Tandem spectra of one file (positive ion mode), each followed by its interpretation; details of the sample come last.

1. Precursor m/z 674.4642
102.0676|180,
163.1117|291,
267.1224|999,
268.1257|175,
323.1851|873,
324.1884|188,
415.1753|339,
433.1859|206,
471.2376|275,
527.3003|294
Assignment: [M+NH4]+ of C39H60O8, probably CC(C)(C)c1cc(CCC(=O)OCC(CO)(CO)COC(=O)CCc2cc(C(C)(C)C)c(O)c(C(C)(C)C)c2)cc(C(C)(C)C)c1O. Likely class: Benzene and substituted derivatives. Confidence 0.74. Observed at 5.6 min.
Peak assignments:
  163.1117 = C11H15O+
  267.1224 = C14H19O5+
  323.1851 = C18H27O5+
  433.1859 = C23H29O8+
Ranked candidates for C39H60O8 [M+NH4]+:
  74% CC(C)(C)c1cc(CCC(=O)OCC(CO)(CO)COC(=O)CCc2cc(C(C)(C)C)c(O)c(C(C)(C)C)c2)cc(C(C)(C)C)c1O
  26% not listed

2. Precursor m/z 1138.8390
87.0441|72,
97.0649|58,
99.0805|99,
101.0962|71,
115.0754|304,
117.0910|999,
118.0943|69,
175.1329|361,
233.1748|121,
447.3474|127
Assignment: Tentatively CC(O)COC(C)COC(C)COC(C)COC(C)COC(C)COC(C)COC(C)COC(C)COC(C)COC(C)COC(C)COC(C)COC(C)COC(C)COC(C)COC(C)COC(C)COC(C)CO (C57H116O20, [M+NH4]+). Confidence 0.62. Observed at 5.6 min.
Peak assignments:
  87.0441 = C4H7O2+
  97.0649 = C6H9O+
  99.0805 = C6H11O+
  101.0962 = C6H13O+
  115.0754 = C6H11O2+
  117.0910 = C6H13O2+
  175.1329 = C9H19O3+
  233.1748 = C12H25O4+
  447.3474 = C28H47O4+
Ranked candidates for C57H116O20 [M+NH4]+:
  62% CC(O)COC(C)COC(C)COC(C)COC(C)COC(C)COC(C)COC(C)COC(C)COC(C)COC(C)COC(C)COC(C)COC(C)COC(C)COC(C)COC(C)COC(C)COC(C)CO
  38% not listed

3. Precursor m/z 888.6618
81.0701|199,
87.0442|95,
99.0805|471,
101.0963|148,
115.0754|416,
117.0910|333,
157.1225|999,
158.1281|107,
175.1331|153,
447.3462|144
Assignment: By mass alone: 87.0442 C4H7O2+, 81.0701 C6H9+. No confident formula. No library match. Observed at 5.7 min.

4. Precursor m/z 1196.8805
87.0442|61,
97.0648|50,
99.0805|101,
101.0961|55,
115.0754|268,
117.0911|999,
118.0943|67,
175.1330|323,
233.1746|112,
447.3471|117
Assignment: Tentatively CC(O)COC(C)COC(C)COC(C)COC(C)COC(C)COC(C)COC(C)COC(C)COC(C)COC(C)COC(C)COC(C)COC(C)COC(C)COC(C)COC(C)COC(C)COC(C)COC(C)CO (C60H122O21, [M+NH4]+). Confidence 0.66. Observed at 5.7 min.
Peak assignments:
  87.0442 = C4H7O2+
  97.0648 = C6H9O+
  99.0805 = C6H11O+
  101.0961 = C6H13O+
  115.0754 = C6H11O2+
  117.0911 = C6H13O2+
  175.1330 = C9H19O3+
  233.1746 = C12H25O4+
  447.3471 = C28H47O4+
Ranked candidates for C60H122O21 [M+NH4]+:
  66% CC(O)COC(C)COC(C)COC(C)COC(C)COC(C)COC(C)COC(C)COC(C)COC(C)COC(C)COC(C)COC(C)COC(C)COC(C)COC(C)COC(C)COC(C)COC(C)COC(C)CO
  34% not listed

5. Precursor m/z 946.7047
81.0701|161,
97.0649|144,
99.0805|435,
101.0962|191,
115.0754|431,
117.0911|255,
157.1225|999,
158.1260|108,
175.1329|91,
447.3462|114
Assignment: Tentative composition C48H100NO16+. Confidence 0.57. Observed at 5.7 min.
Peak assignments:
  81.0701 = C6H9+
  97.0649 = C6H9O+
  99.0805 = C6H11O+
  101.0962 = C6H13O+
  115.0754 = C6H11O2+
  117.0911 = C6H13O2+
  157.1225 = C9H17O2+
  175.1329 = C9H19O3+
  447.3462 = C28H47O4+
Ranked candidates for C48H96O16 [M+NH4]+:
  10% C=CCOCC(C)OCC(C)OCC(C)OCC(C)OCC(C)OCC(C)OCC(C)OCC(C)OCC(C)OCC(C)OCC(C)OCC(C)OCC(C)OCC(C)OCC(C)O (in silico)
  4% C=CCOC(C)COC(C)COC(C)COC(C)COC(C)COC(C)COC(C)COC(C)COC(C)COC(C)COC(C)COC(C)COC(C)COC(C)COC(C)CO (in silico)
  86% not listed

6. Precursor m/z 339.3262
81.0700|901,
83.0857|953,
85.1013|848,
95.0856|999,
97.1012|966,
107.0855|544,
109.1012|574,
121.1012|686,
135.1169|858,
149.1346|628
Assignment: Tentatively the lipid FA 18:1 ester of butanol (C22H42O2, [M+H]+). Confidence 0.65. Observed at 5.8 min.
Peak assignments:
  81.0700 = C6H9+
  83.0857 = C6H11+
  85.1013 = C6H13+
  95.0856 = C7H11+
  97.1012 = C7H13+
  107.0855 = C8H11+
  109.1012 = C8H13+
  121.1012 = C9H13+
  135.1169 = C10H15+

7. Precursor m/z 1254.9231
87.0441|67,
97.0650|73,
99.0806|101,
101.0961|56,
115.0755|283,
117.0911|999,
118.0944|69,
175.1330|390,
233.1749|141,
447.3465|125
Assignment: [M+NH4]+ of C63H128O22, probably CC(O)COC(C)COC(C)COC(C)COC(C)COC(C)COC(C)COC(C)COC(C)COC(C)COC(C)COC(C)COC(C)COC(C)COC(C)COC(C)COC(C)COC(C)COC(C)COC(C)COC(C)CO. Confidence 0.76. Observed at 5.8 min.
Peak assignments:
  87.0441 = C4H7O2+
  97.0650 = C6H9O+
  99.0806 = C6H11O+
  101.0961 = C6H13O+
  115.0755 = C6H11O2+
  117.0911 = C6H13O2+
  175.1330 = C9H19O3+
  233.1749 = C12H25O4+
  447.3465 = C28H47O4+
Ranked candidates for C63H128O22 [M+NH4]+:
  76% CC(O)COC(C)COC(C)COC(C)COC(C)COC(C)COC(C)COC(C)COC(C)COC(C)COC(C)COC(C)COC(C)COC(C)COC(C)COC(C)COC(C)COC(C)COC(C)COC(C)COC(C)CO
  24% not listed

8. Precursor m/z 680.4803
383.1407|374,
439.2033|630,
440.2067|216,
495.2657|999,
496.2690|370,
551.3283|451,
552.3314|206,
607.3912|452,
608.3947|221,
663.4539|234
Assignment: [M+NH4]+ of C42H63O4P, probably Tris(2,4-di-tert-butylphenyl)phosphate, CC(C)(C)c1ccc(OP(=O)(Oc2ccc(C(C)(C)C)cc2C(C)(C)C)Oc2ccc(C(C)(C)C)cc2C(C)(C)C)c(C(C)(C)C)c1. Likely class: Organic phosphoric acids and derivatives. Confidence 0.84. Observed at 5.8 min.
Peak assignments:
  383.1407 = C22H24O4P+
  439.2033 = C26H32O4P+
  495.2657 = C30H40O4P+
  551.3283 = C34H48O4P+
  607.3912 = C38H56O4P+
  663.4539 = C42H64O4P+
Ranked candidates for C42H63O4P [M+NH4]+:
  84% Tris(2,4-di-tert-butylphenyl)phosphate, CC(C)(C)c1ccc(OP(=O)(Oc2ccc(C(C)(C)C)cc2C(C)(C)C)Oc2ccc(C(C)(C)C)cc2C(C)(C)C)c(C(C)(C)C)c1
  16% not listed

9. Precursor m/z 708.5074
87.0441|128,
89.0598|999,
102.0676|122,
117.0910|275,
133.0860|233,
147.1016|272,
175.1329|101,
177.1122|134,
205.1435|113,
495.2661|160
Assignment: By mass alone: 89.0598 C4H9O2+, 87.0441 C4H7O2+. Commonly read as 89.0598 (polyethylene glycol unit), though other structures fit. No confident formula. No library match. Observed at 5.9 min.

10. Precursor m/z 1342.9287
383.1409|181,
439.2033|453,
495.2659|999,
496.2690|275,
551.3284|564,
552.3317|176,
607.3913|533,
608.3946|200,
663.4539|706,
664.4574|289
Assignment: Tentative composition C84H130NO8P2+. This ion alone may not settle the call. Much of the strong signal is not assigned to this ion. Observed at 5.9 min.

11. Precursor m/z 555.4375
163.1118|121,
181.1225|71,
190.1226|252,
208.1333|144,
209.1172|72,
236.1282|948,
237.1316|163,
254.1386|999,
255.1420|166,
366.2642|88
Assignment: Tentative composition C31H59N2O6+. Confidence 0.57. Observed at 5.9 min.
Peak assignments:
  163.1118 = C11H15O+
  181.1225 = C11H17O2+
  190.1226 = C12H16NO+
  208.1333 = C12H18NO2+
  209.1172 = C12H17O3+
  236.1282 = C13H18NO3+
  254.1386 = C13H20NO4+
  366.2642 = C21H36NO4+

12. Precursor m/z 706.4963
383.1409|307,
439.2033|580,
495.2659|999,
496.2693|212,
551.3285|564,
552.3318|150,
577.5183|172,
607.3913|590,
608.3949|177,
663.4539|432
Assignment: Ranked ion formulas (unconfirmed): C37H74NO7P2+, score 0.15. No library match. Observed at 5.9 min.

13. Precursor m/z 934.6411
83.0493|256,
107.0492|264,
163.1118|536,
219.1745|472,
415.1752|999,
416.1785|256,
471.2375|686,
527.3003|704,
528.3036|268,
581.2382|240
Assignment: [M+NH4]+ of C56H84O10, probably CC(C)(C)c1cc(CCC(=O)OCC(CO)(COC(=O)CCc2cc(C(C)(C)C)c(O)c(C(C)(C)C)c2)COC(=O)CCc2cc(C(C)(C)C)c(O)c(C(C)(C)C)c2)cc(C(C)(C)C)c1O. Confidence 0.75. Observed at 6.0 min.
Peak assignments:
  83.0493 = C5H7O+
  107.0492 = C7H7O+ hydroxybenzyl
  163.1118 = C11H15O+
  219.1745 = C15H23O+ from *Cc1cc(C(C)(C)C)c(O)c(C(C)(C)C)c1
  415.1752 = C23H27O7+
  471.2375 = C27H35O7+
  527.3003 = C31H43O7+
  581.2382 = C32H37O10+
Ranked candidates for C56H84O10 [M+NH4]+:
  75% CC(C)(C)c1cc(CCC(=O)OCC(CO)(COC(=O)CCc2cc(C(C)(C)C)c(O)c(C(C)(C)C)c2)COC(=O)CCc2cc(C(C)(C)C)c(O)c(C(C)(C)C)c2)cc(C(C)(C)C)c1O
  25% not listed

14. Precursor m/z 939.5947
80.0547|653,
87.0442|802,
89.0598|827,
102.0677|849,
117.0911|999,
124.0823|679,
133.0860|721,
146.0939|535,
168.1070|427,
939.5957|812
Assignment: C56H84NaO10+; most likely C56H84O10 as [M+Na]+. No structure assigned. This scan alone may not settle the call. Confidence 0.73. Observed at 6.0 min.
Peak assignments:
  87.0442 = C4H7O2+
  117.0911 = C6H13O2+
  939.5957 = precursor
Ranked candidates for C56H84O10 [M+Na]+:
  36% CC(C)(C)c1cc(CCC(=O)OCC(CO)(COC(=O)CCc2cc(C(C)(C)C)c(O)c(C(C)(C)C)c2)COC(=O)CCc2cc(C(C)(C)C)c(O)c(C(C)(C)C)c2)cc(C(C)(C)C)c1O
  64% not listed

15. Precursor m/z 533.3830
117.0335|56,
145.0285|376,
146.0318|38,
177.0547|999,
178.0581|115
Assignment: [M+H]+ of C32H52O6; probably COc1cc(C=CC(=O)OCCCCCCCCCCCCCCCCCCCCCC(=O)O)ccc1O or a near isomer. Likely class: Cinnamic acids and derivatives. Confidence 0.71. Observed at 6.0 min.
Peak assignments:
  117.0335 = C8H5O+
  145.0285 = C9H5O2+
  177.0547 = C10H9O3+
Ranked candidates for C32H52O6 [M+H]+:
  71% COc1cc(C=CC(=O)OCCCCCCCCCCCCCCCCCCCCCC(=O)O)ccc1O
  29% not listed

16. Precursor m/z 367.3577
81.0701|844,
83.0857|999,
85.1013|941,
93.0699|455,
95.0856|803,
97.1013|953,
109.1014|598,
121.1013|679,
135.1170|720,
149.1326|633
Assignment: Tentatively the lipid FA 24:1 (C24H46O2, [M+H]+). Confidence 0.54. Observed at 6.1 min.
Peak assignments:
  81.0701 = C6H9+
  83.0857 = C6H11+
  85.1013 = C6H13+
  93.0699 = C7H9+
  95.0856 = C7H11+
  97.1013 = C7H13+
  109.1014 = C8H13+
  121.1013 = C9H13+
  135.1170 = C10H15+
  149.1326 = C11H17+

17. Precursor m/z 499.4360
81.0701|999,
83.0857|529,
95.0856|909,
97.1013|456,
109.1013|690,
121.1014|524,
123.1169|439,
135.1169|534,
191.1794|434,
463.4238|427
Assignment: C30H59O5+; most likely C30H58O5 as [M+H]+. No structure assigned. Confidence 0.80. Observed at 6.1 min.
Peak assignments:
  81.0701 = C6H9+
  83.0857 = C6H11+
  95.0856 = C7H11+
  97.1013 = C7H13+
  109.1013 = C8H13+
  121.1014 = C9H13+
  123.1169 = C9H15+
  135.1169 = C10H15+
  191.1794 = C14H23+

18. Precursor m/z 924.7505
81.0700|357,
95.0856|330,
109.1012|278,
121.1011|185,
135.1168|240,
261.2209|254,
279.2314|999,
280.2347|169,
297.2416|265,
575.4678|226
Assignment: Tentative composition C54H102NO10+. Observed at 6.2 min.
Peak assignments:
  81.0700 = C6H9+
  95.0856 = C7H11+
  109.1012 = C8H13+
  121.1011 = C9H13+
  135.1168 = C10H15+
  261.2209 = C18H29O+
  279.2314 = C18H31O2+
  297.2416 = C18H33O3+
  575.4678 = C36H63O5+

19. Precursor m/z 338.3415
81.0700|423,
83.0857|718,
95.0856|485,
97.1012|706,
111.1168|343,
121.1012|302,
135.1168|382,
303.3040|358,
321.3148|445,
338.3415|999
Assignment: C22H44NO+; most likely C22H43NO as [M+H]+. No structure assigned. Likely class: Fatty Acyls. Confidence 0.98. Observed at 6.2 min.
Peak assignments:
  81.0700 = C6H9+
  83.0857 = C6H11+
  95.0856 = C7H11+
  97.1012 = C7H13+
  111.1168 = C8H15+
  121.1012 = C9H13+
  135.1168 = C10H15+
  303.3040 = C22H39+
  321.3148 = C22H41O+
  338.3415 = precursor

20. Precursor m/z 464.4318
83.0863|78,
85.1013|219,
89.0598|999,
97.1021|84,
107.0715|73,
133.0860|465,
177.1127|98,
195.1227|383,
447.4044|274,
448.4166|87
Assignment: [M+NH4]+ of C26H54O5; a weak lead is 2-[2-[2-(2-octadecoxyethoxy)ethoxy]ethoxy]ethanol, CCCCCCCCCCCCCCCCCCOCCOCCOCCOCCO or something close to it. Likely class: Organooxygen compounds. Confidence 0.69. Observed at 6.3 min.
Peak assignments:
  83.0863 = C6H11+
  85.1013 = C6H13+
  97.1021 = C7H13+
  107.0715 = C4H11O3+
  195.1227 = C8H19O5+
  447.4044 = C26H55O5+
Ranked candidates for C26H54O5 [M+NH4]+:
  69% 2-[2-[2-(2-octadecoxyethoxy)ethoxy]ethoxy]ethanol, CCCCCCCCCCCCCCCCCCOCCOCCOCCOCCO
  31% not listed

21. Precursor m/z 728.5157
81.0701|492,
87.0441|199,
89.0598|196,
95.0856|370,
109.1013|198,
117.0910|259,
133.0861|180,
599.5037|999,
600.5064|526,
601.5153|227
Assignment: Tentative composition C38H76NNaO8P+. This ion alone may not settle the call. Confidence 0.59. Observed at 6.3 min.
Peak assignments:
  81.0701 = C6H9+
  87.0441 = C4H7O2+
  95.0856 = C7H11+
  109.1013 = C8H13+
  117.0910 = C6H13O2+
  600.5064 = C33H72NNaO4P+
  601.5153 = C37H70NaO4+

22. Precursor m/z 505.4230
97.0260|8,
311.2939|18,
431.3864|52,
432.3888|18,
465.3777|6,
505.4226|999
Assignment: C30H58NaO4+; most likely C30H58O4 as [M+Na]+. No structure assigned. This ion alone may not settle the call. Confidence 0.75. Observed at 6.3 min.
Peak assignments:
  97.0260 = C3H6NaO2+
  311.2939 = C20H39O2+
  505.4226 = precursor

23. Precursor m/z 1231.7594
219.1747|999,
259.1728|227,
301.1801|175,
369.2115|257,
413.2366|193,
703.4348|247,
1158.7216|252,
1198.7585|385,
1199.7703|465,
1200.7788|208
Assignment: No confident formula. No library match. Observed at 6.4 min.

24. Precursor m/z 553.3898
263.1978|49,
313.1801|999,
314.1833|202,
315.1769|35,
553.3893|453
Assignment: C30H58NaO5S+; most likely C30H58O5S as [M+Na]+. No structure assigned. Confidence 0.71. Observed at 6.6 min.
Peak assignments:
  263.1978 = C15H28NaO2+
  313.1801 = C15H30NaO3S+
  553.3893 = precursor
Ranked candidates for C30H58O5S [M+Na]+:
  37% Didodecyl 3,3'-sulphinylbispropionate, CCCCCCCCCCCCOC(=O)CC[S+]([O-])CCC(=O)OCCCCCCCCCCCC
  63% not listed

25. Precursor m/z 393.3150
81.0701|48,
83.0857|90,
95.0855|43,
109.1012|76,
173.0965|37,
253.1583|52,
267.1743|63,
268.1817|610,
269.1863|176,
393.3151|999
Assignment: Tentatively Ergosta-4,6,8(14),22-tetraen-3-one, CC(C)C(C)C=CC(C)C1CCC2=C3C=CC4=CC(=O)CCC4(C)C3CCC21C (C28H40O, [M+H]+). Confidence 0.53. Observed at 6.6 min.
Peak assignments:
  81.0701 = C6H9+
  83.0857 = C6H11+
  95.0855 = C7H11+
  109.1012 = C8H13+
  173.0965 = C12H13O+
  253.1583 = C18H21O+
  267.1743 = C19H23O+
  268.1817 = C19H24O+•
  393.3151 = precursor
Ranked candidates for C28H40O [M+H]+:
  53% Ergosta-4,6,8(14),22-tetraen-3-one, CC(C)C(C)C=CC(C)C1CCC2=C3C=CC4=CC(=O)CCC4(C)C3CCC21C
  47% not listed

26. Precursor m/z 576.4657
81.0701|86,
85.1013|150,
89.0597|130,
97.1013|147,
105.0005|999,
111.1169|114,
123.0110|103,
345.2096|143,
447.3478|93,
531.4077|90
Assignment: C32H66NO5S+; most likely C32H62O5S as [M+NH4]+. No structure assigned. Likely class: Carboxylic acids and derivatives. Confidence 0.79. Observed at 6.6 min.
Peak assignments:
  81.0701 = C6H9+
  85.1013 = C6H13+
  97.1013 = C7H13+
  105.0005 = C3H5O2S+
  111.1169 = C8H15+
  123.0110 = C3H7O3S+
  447.3478 = C25H51O4S+
  531.4077 = C30H59O5S+
Ranked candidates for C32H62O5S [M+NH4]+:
  19% CCCCCCCCCCCCCCOC(=O)CCS(=O)CCC(=O)OCCCCCCCCCCCC (in silico)
  81% not listed

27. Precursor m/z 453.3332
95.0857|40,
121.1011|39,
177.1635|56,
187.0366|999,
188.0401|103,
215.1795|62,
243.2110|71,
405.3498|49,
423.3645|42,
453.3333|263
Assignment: Tentative composition C28H46NaO3+. Confidence 0.68. Observed at 6.7 min.
Peak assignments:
  95.0857 = C7H11+
  177.1635 = C13H21+
  187.0366 = C9H8NaO3+
  215.1795 = C16H23+
  243.2110 = C18H27+
  453.3333 = precursor
Ranked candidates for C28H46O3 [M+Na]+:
  18% Cc1cc(O)c(C=O)c2c1OC(C)(CCCC(C)CCCC(C)CCCC(C)C)CC2
  10% CC1=C(C)C2=C(CCC(C)(CCCC(C)CCCC(C)CCCC(C)C)O2)C(=O)C1=O
  7% Cc1c(O)cc2c(c1C=O)OC(C)(CCCC(C)CCCC(C)CCCC(C)C)CC2
  6% CC(=CCC1=C(O)C(C)=C(C)C(=O)C1=O)CCCC(C)CCCC(C)CCCC(C)C
  5% CC(=O)c1c(O)ccc2c1OC(C)(CCCC(C)CCCC(C)CCCC(C)C)CC2
  54% not listed

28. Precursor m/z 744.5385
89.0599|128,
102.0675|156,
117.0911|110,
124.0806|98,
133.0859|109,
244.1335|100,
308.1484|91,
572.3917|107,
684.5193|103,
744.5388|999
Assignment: Mass differences fit C2H4O2 to 684.5193. By mass alone: 89.0599 C4H9O2+. Commonly read as 89.0599 (polyethylene glycol unit), though other structures fit. No confident formula. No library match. Observed at 6.7 min.

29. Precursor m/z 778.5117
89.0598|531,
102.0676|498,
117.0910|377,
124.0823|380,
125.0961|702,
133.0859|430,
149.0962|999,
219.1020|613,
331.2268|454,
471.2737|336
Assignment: Tentative composition C43H72NO11+. This scan alone may not settle the call. Confidence 0.69. Observed at 6.7 min.
Peak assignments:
  117.0910 = C6H13O2+
  125.0961 = C8H13O+
  149.0962 = C10H13O+
  219.1020 = C13H15O3+
  331.2268 = C21H31O3+
  471.2737 = C28H39O6+

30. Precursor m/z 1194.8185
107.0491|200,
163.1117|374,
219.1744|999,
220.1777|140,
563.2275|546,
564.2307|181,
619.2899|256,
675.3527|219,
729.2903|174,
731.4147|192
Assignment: [M+NH4]+ of C73H108O12, probably Antioxidant 1010, CC(C)(C)c1cc(CCC(=O)OCC(COC(=O)CCc2cc(C(C)(C)C)c(O)c(C(C)(C)C)c2)(COC(=O)CCc2cc(C(C)(C)C)c(O)c(C(C)(C)C)c2)COC(=O)CCc2cc(C(C)(C)C)c(O)c(C(C)(C)C)c2)cc(C(C)(C)C)c1O. Confidence 0.84. Observed at 6.8 min.
Peak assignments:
  107.0491 = C7H7O+ hydroxybenzyl
  163.1117 = C11H15O+
  219.1744 = C15H23O+ from *Cc1cc(C(C)(C)C)c(O)c(C(C)(C)C)c1
  675.3527 = C40H51O9+
  729.2903 = C41H45O12+
  731.4147 = C44H59O9+
Ranked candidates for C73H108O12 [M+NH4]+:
  84% Antioxidant 1010, CC(C)(C)c1cc(CCC(=O)OCC(COC(=O)CCc2cc(C(C)(C)C)c(O)c(C(C)(C)C)c2)(COC(=O)CCc2cc(C(C)(C)C)c(O)c(C(C)(C)C)c2)COC(=O)CCc2cc(C(C)(C)C)c(O)c(C(C)(C)C)c2)cc(C(C)(C)C)c1O
  16% not listed

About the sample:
Organism: Zea mays with Bacillus subtilis
Acquired on: Q-Exactive
Preparation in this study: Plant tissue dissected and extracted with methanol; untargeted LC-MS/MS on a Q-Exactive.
Treatment: Bacillus subtilis inoculation
Material: corn plant tissue
Extract: methanol
Title: Corn-Bacillus Interaction V
